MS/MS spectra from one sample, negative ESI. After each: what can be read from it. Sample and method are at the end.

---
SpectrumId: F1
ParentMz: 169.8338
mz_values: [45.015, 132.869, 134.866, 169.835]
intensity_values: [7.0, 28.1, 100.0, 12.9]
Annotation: Reads as inorganic or metal-containing ion. A better scan would help confirm this. Confidence 0.78. Observed at 19.1 min. Energy setting: 77.

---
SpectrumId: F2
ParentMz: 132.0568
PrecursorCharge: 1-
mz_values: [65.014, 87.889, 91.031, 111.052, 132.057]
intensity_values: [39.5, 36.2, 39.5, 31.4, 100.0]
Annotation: Likely formula C7H7N3 ([M-H]-, ion C7H6N3-). Confidence 0.84. Observed at 19.1 min. Energy setting: 77.
Assigned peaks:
  132.057 C7H6N3- precursor
  91.031 C5H3N2- (C2H3N lost)
  65.014 C3HN2- (C4H5N lost)

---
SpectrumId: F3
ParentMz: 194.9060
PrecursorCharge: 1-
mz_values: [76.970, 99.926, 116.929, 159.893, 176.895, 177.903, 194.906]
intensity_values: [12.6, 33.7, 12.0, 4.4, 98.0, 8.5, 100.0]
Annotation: Reads as inorganic or metal-containing ion. Confidence 0.80. Observed at 19.2 min. Energy setting: 77.

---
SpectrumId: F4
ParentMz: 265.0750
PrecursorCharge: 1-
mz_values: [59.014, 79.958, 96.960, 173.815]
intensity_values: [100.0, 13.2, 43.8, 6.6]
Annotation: Tentative composition C10H17O6S-. A better scan would help confirm this. Confidence 0.87. Observed at 19.2 min. Energy setting: 77.
Assigned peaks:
  96.960 HO4S- (C10H16O2 lost)
  59.014 C2H3O2-

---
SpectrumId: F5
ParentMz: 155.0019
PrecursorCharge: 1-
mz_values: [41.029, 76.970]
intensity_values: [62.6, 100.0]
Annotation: Composition C3H7O5S-; not identified further. A better scan would help confirm this. Confidence 0.90. Observed at 19.2 min. Energy setting: 77.
Assigned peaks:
  76.970 CHO2S- (C2H6O3 lost)

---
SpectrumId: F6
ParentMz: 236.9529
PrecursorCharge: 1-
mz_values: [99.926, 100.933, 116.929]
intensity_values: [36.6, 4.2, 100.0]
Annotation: Reads as inorganic or metal-containing ion. A better scan would help confirm this. Confidence 0.78. Observed at 19.2 min. Energy setting: 77.

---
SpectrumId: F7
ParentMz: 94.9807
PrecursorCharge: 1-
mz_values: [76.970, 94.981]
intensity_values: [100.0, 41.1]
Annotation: Composition CH3O3S-; not identified further. A better scan would help confirm this. Confidence 0.95. Observed at 19.2 min. Energy setting: 77.
Assigned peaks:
  94.981 CH3O3S- precursor
  76.970 CHO2S- (H2O lost)
Ranked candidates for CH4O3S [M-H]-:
  C=S(=O)(O)O (0.14)
  Methanesulfonic acid, CS(=O)(=O)O (0.06)
  hydroxymethanesulfinic acid, O=S(O)CO (0.04)
  not listed (0.76)

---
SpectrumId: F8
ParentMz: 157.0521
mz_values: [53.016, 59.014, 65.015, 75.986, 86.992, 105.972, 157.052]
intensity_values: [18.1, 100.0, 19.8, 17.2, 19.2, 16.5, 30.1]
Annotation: Composition C8H5N4-; not identified further. A better scan would help confirm this. The spectrum may be mixed. Observed at 19.2 min. Energy setting: 77.

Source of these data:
Sample origin: Escherichia coli
Acquired on: Thermo Orbitrap Exploris 240
Strain: clinical isolate
Treatment: untreated growth control
Time: 0 h
Material: bacterial cell pellet
Project: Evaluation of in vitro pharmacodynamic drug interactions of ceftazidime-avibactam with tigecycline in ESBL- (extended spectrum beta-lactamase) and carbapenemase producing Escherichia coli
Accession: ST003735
